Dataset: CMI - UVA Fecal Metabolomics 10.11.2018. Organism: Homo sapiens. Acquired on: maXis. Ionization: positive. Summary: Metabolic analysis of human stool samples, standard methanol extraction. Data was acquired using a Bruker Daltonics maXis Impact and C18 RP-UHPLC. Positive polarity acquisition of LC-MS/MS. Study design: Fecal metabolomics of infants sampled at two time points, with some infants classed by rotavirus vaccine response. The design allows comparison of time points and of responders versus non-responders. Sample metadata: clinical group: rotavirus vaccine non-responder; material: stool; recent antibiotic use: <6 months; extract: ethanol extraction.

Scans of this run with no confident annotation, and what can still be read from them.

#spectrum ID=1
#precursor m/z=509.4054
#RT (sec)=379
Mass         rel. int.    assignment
89.0601      100
133.0865     95
177.1119     23
85.1012      22           C6H13+
327.1926     21
131.0711     16           C6H11O3+
151.0991     13
99.1135      12
471.2040     11
489.0465     10
337.1046     10
433.1990     8
101.0568     8
239.1508     8
149.0970     8            C10H13O+
151.0362     8
118.9680     8
125.1021     7
271.0524     7
416.1864     7
75.0410      7
173.1296     7
392.2766     7
127.1102     7
141.1682     7
240.1602     7
86.1038      7
141.0511     7
Assignment: Best ion formula, uncertain: C27H57O8+. (p = 0.79)

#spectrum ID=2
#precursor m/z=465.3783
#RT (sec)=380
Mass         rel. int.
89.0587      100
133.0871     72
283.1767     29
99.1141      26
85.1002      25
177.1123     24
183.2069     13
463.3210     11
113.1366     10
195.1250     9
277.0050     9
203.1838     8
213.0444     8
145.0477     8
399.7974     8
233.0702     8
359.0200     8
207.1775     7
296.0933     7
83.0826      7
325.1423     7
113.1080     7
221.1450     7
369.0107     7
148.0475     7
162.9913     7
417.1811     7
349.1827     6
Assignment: Best ion formula, uncertain: C25H53O7+. A better scan would help confirm this.

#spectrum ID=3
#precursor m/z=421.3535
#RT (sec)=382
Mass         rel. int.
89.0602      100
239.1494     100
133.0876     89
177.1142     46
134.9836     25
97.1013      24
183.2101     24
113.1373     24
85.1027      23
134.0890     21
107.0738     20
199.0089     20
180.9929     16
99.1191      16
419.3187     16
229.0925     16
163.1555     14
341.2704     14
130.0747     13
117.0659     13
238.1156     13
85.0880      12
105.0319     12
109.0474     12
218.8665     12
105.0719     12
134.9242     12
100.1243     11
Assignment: Ion C23H49O6+, likely [M+H]+ of C23H48O6; structure open. Much of the strong signal is not assigned to this ion.

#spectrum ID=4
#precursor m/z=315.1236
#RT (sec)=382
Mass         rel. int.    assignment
149.0603     100          C9H9O2+ (*CCOC(=O)c1ccccc1)
105.0338     20           C7H5O+ benzoyl
150.0631     13
77.0041      2
151.0641     2
83.0852      2
189.0934     2
239.2428     2
291.1560     2
77.0366      2
291.0740     2
105.0698     2
135.9432     1
106.0431     1
207.0534     1
258.9664     1
180.1475     1
227.1032     1
241.0964     1
244.8978     1
131.0851     1
145.1021     1
203.1275     1
265.2628     1
313.2664     1
99.0425      1
313.1602     1
Assignment: Likely Diethylene glycol dibenzoate, O=C(OCCOCCOC(=O)c1ccccc1)c1ccccc1 (C18H18O5, [M+H]+). A better scan would help confirm this. (p = 0.87).
Possible structures for C18H18O5 [M+H]+ (probability): 0.87 Diethylene glycol dibenzoate, O=C(OCCOCCOC(=O)c1ccccc1)c1ccccc1; 0.13 something else

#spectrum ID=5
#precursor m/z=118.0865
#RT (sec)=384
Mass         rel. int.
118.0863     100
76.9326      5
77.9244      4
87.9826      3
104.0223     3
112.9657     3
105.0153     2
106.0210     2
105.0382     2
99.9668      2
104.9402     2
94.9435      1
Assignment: Best ion formula, uncertain: C5H12NO2+.

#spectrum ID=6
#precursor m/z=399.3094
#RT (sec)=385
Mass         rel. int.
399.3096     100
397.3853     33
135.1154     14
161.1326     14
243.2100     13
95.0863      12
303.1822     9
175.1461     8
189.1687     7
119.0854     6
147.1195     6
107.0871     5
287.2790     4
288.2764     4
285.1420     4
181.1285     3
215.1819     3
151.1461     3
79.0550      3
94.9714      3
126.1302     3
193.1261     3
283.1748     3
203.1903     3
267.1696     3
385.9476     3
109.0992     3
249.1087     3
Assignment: Composition C21H44NaO5+; not identified further. This ion alone may not settle the call.

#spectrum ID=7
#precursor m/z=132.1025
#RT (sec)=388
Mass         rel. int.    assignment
86.0966      100          C5H12N+
132.1033     24           C6H14NO2+ precursor
115.9642     18
92.9039      6
79.9997      5
124.9658     4
118.9463     4
114.0553     4
88.0157      4
100.9918     4
97.0092      4
121.0340     4
84.9453      3
88.0036      3
110.1514     3
86.9386      2
92.9460      2
Assignment: [M+H]+ of C6H13NO2; a weak lead is Leucine, CC(C)CC(N)C(=O)O or something close to it. Class: Carboxylic acids and derivatives. (p = 0.51).
Possible structures for C6H13NO2 [M+H]+ (probability): 0.51 Leucine, CC(C)CC(N)C(=O)O; 0.07 Isoleucine, CCC(C)C(N)C(=O)O; 0.42 something else

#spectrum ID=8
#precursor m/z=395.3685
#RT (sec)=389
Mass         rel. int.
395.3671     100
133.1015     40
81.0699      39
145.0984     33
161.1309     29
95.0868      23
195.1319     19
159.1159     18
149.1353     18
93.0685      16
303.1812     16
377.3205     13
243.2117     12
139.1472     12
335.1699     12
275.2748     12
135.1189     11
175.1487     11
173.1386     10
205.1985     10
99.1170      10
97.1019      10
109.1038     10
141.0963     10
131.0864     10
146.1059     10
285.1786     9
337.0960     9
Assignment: Composition C29H47+; not identified further.

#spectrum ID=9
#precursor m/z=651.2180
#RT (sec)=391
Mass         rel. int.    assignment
337.1064     100
648.4677     28
338.1114     16
339.1096     14
649.4329     11
649.4808     10
647.4608     10
178.1274     9
340.1114     9
205.1039     8
552.9710     7
226.0672     7
319.1387     7            C14H23O8+
422.8972     7
93.0697      6            C7H9+
263.1233     6
225.0838     6
283.1655     6
386.2738     6
429.2563     6
121.1021     6            C9H13+
206.1174     6
365.9128     6
649.3842     6
95.0831      6
185.0802     6
189.0035     6            C6H5O7+
199.0586     6            C7H12NaO5+
Assignment: Best ion formula, uncertain: C36H36NaO10+. A better scan would help confirm this. (p = 0.69)

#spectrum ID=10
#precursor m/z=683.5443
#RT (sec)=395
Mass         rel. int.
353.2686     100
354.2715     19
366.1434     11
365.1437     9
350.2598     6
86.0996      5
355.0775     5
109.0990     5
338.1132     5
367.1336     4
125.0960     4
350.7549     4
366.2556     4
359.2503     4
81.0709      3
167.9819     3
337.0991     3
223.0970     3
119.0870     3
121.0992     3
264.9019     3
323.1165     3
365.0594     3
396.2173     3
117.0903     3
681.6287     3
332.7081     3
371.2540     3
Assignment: Best ion formula, uncertain: C38H76NaO8+. (p = 0.53)

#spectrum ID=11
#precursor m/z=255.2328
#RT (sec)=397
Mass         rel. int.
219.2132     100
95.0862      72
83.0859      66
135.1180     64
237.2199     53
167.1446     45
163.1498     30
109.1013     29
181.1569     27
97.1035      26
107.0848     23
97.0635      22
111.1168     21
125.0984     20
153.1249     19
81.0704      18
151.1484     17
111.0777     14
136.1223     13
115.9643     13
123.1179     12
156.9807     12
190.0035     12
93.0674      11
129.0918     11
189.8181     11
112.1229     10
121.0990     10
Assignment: Composition C16H31O2+; not identified further. A better scan would help confirm this.

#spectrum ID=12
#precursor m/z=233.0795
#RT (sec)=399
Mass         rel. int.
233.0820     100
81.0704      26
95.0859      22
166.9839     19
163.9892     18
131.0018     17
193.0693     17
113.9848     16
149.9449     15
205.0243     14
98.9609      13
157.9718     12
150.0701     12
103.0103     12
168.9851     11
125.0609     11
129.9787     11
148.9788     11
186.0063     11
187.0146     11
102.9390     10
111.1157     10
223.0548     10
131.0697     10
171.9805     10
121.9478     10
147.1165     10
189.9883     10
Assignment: Low-mass fragments fit 95.0859 C7H11+, 81.0704 C6H9+.

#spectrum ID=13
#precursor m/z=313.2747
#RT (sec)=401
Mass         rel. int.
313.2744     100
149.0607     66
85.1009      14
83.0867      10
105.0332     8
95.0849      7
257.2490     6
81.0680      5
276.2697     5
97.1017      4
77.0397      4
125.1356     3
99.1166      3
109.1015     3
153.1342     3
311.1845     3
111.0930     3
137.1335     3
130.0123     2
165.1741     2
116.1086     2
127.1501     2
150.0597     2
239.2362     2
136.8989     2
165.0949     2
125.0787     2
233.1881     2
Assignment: Composition C19H37O3+; not identified further.

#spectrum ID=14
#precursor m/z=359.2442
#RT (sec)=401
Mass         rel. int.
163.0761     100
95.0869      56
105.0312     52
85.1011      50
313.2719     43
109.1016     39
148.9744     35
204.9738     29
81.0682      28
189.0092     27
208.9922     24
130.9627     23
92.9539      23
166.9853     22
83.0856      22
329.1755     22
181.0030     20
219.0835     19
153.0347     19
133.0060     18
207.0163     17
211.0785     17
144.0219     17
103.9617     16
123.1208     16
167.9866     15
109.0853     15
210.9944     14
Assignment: Low-mass fragments fit 109.1016 C8H13+, 85.1011 C6H13+, 83.0856 C6H11+.

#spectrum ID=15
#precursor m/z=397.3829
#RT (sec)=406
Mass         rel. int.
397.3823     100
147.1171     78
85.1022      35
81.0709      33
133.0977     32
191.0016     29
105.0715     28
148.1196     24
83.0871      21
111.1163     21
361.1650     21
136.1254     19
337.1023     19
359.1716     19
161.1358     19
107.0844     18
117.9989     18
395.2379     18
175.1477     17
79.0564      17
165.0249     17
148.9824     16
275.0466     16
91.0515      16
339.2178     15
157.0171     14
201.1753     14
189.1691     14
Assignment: Best ion formula, uncertain: C29H49+. A better scan would help confirm this. Much of the strong signal is not assigned to this ion.

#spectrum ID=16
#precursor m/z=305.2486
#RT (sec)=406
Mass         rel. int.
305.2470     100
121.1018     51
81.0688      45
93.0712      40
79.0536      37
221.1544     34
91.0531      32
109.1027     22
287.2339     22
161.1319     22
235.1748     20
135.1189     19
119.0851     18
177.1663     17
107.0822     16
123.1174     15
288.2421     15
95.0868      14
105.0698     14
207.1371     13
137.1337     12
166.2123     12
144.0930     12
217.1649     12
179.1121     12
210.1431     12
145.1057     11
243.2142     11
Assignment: Composition C20H33O2+; not identified further.

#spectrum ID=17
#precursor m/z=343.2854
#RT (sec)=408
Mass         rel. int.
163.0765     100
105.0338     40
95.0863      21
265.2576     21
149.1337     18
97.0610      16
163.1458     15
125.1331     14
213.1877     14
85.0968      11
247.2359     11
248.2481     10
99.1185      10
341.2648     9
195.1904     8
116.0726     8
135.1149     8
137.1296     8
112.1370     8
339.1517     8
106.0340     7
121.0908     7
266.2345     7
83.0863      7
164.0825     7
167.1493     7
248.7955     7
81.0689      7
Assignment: Best ion formula, uncertain: C20H39O4+.

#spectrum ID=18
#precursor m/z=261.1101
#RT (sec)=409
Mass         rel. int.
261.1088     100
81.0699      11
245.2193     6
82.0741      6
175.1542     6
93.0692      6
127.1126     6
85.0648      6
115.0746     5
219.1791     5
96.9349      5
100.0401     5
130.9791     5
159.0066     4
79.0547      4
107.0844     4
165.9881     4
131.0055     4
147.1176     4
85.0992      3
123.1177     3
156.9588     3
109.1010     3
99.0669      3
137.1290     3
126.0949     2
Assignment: Best ion formula, uncertain: C13H18NaO4+. A better scan would help confirm this.

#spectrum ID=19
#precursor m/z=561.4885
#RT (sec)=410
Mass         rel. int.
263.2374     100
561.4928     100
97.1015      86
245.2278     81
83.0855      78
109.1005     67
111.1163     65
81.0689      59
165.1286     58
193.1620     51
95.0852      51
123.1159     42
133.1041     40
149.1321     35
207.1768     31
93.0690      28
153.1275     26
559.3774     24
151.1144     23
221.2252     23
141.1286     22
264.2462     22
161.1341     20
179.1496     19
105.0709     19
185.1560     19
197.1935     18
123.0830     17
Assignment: Candidate ion formulas, none certain: C36H65O4+, score 0.65. The first would be C36H64O4 as [M+H]+. Under C36H65O4+: assigned ions: 263.2374 C18H31O+, 245.2278 C18H29+, 165.1286 C11H17O+, 153.1275 C10H17O+, 149.1321 C11H17+, 141.1286 C9H17O+, 111.1163 C8H15+, 109.1005 C8H13+, 105.0709 C8H9+, 97.1015 C7H13+, 95.0852 C7H11+, 83.0855 C6H11+.
